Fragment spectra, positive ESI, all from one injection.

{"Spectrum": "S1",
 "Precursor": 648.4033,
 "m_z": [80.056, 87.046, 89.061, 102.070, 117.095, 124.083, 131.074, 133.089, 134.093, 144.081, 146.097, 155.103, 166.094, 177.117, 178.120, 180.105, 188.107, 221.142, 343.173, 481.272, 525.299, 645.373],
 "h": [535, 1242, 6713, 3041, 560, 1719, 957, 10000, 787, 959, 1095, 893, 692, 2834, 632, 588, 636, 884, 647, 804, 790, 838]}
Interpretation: Low-mass fragments fit 89.061 C4H9O2+, 87.046 C4H7O2+. Commonly read as 89.061 (polyethylene glycol unit), though other structures fit. Eluted at 4.5 min.

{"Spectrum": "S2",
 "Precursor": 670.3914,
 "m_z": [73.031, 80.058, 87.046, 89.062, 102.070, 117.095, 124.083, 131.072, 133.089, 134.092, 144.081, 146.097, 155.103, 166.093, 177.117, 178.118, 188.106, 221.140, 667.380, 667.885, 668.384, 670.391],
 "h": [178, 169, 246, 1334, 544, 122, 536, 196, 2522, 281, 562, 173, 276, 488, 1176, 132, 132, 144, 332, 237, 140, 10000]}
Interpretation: Low-mass fragments fit 146.097 C10H12N+, 144.081 C10H10N+, 87.046 C4H7O2+. Eluted at 4.5 min.

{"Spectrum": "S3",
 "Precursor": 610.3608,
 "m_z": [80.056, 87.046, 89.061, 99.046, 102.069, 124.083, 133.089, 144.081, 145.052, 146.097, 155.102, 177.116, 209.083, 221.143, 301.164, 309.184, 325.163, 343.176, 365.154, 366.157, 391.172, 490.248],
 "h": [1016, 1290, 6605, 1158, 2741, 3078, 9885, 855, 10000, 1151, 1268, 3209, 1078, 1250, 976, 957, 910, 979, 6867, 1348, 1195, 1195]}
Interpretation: Low-mass fragments fit 146.097 C10H12N+, 99.046 C5H7O2+, 89.061 C4H9O2+. Commonly read as 89.061 (polyethylene glycol unit), though other structures fit. Eluted at 4.5 min.

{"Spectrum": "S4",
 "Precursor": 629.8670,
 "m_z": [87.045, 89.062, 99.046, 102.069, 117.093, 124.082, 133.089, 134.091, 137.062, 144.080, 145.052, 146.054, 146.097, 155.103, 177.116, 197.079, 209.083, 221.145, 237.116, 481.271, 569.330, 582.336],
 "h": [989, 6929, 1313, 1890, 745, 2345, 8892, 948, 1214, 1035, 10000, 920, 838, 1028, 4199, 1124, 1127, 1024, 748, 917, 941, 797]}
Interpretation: Low-mass fragments fit 146.097 C10H12N+, 87.045 C4H7O2+. Eluted at 4.5 min.

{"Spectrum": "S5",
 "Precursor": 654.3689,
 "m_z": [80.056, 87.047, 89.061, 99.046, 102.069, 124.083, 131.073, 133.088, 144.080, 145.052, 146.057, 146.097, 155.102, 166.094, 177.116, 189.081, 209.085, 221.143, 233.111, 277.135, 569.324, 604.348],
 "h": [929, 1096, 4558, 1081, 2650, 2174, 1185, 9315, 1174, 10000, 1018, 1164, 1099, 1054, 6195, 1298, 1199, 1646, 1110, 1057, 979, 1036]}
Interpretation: Low-mass fragments fit 146.097 C10H12N+, 99.046 C5H7O2+, 89.061 C4H9O2+. Commonly read as 89.061 (polyethylene glycol unit), though other structures fit. Eluted at 4.5 min.

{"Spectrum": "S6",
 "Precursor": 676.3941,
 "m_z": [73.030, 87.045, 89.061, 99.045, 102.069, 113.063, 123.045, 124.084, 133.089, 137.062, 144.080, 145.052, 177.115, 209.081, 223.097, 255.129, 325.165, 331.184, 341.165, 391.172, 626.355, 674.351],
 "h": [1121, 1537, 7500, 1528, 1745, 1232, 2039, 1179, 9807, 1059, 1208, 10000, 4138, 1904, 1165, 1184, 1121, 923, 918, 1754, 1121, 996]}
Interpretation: Low-mass fragments fit 89.061 C4H9O2+, 87.045 C4H7O2+. Commonly read as 89.061 (polyethylene glycol unit), though other structures fit. Eluted at 4.6 min.

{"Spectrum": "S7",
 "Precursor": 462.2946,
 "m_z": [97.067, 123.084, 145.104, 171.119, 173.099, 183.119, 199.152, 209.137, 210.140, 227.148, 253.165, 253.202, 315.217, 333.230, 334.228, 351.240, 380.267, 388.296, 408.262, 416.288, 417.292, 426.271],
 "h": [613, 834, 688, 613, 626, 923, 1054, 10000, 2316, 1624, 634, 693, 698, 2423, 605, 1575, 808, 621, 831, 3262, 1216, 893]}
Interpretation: Mass differences fit CH2O2 to 416.288. Eluted at 4.6 min.

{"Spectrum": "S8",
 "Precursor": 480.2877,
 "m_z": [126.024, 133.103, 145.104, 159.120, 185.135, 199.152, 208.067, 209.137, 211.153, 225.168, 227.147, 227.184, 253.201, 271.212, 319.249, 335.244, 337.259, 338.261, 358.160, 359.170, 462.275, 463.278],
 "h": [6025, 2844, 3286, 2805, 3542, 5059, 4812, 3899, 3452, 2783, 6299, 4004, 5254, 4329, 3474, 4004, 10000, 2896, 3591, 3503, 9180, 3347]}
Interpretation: Mass differences fit H2O to 462.275. Formula candidates: C25H42N3O4S+, score 0.29. Eluted at 4.7 min.

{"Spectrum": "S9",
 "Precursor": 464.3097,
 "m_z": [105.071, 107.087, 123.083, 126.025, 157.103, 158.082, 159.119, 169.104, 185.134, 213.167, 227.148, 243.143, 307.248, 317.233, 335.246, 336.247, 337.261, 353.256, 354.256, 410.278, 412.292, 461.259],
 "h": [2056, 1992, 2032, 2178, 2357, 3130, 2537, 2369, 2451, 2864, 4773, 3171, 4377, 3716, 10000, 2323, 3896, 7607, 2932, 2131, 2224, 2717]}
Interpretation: Mass differences fit 3 H2O to 410.278. Low-mass fragments fit 107.087 C8H11+. Eluted at 4.7 min.

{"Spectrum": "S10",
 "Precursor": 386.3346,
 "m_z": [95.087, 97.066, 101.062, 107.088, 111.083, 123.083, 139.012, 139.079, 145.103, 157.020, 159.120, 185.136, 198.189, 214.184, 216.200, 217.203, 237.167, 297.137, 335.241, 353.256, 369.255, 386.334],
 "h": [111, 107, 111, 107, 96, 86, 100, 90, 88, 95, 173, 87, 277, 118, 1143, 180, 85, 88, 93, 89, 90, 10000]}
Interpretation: Low-mass fragments fit 97.066 C6H9O+, 95.087 C7H11+. Eluted at 4.8 min.

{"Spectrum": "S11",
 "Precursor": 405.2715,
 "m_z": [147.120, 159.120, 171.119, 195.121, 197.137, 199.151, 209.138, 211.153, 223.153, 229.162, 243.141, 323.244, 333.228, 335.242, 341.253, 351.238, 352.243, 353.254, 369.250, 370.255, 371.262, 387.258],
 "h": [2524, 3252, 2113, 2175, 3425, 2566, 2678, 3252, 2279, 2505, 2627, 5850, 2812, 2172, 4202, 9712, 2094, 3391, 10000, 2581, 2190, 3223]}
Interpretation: Mass differences fit H2O to 387.258, 2 H2O to 369.250, 3 H2O to 351.238, CH2O2 + H2O to 341.253. Eluted at 4.8 min.

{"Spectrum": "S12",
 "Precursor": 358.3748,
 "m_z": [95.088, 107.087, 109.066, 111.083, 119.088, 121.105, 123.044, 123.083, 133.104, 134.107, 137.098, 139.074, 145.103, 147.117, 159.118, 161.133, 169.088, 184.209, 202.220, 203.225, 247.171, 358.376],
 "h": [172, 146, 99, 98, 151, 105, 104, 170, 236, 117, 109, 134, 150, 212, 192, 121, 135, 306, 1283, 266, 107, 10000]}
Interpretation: Low-mass fragments fit 147.117 C11H15+, 109.066 C7H9O+. Eluted at 4.8 min.

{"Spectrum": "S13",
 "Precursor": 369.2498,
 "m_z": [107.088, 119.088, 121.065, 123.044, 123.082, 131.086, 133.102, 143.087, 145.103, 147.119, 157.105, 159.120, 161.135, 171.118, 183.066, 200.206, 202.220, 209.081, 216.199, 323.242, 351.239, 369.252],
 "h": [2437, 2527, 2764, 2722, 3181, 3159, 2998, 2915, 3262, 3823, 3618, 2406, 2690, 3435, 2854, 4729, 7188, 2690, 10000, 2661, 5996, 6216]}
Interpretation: Mass differences fit H2O to 351.239, CH2O2 to 323.242. Eluted at 4.8 min.

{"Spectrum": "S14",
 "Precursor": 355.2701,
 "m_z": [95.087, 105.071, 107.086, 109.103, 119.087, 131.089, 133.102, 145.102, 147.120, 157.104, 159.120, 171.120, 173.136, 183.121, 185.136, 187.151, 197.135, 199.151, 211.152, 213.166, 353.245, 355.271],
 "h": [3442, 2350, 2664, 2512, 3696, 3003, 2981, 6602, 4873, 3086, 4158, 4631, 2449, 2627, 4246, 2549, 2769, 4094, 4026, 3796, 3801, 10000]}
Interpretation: Low-mass fragments fit 107.086 C8H11+, 95.087 C7H11+. Formula candidates: C21H39O2S+, score 0.18. Eluted at 4.9 min.

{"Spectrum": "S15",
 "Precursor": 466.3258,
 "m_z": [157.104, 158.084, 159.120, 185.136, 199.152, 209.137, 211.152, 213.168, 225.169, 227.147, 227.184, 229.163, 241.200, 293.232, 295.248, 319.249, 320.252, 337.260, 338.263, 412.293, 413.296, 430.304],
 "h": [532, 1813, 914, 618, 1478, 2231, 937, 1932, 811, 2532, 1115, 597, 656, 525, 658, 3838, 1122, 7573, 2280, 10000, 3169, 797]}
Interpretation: Best ion formula, uncertain: C23H49NO6P+. The call may need more than this one scan. Eluted at 4.9 min.

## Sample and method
Organism or sample type: Homo sapiens
Mass spectrometer: maXis
Extract: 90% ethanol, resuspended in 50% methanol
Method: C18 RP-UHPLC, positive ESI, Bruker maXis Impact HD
Material: feces (swab extract)
Project: feeding study
MassIVE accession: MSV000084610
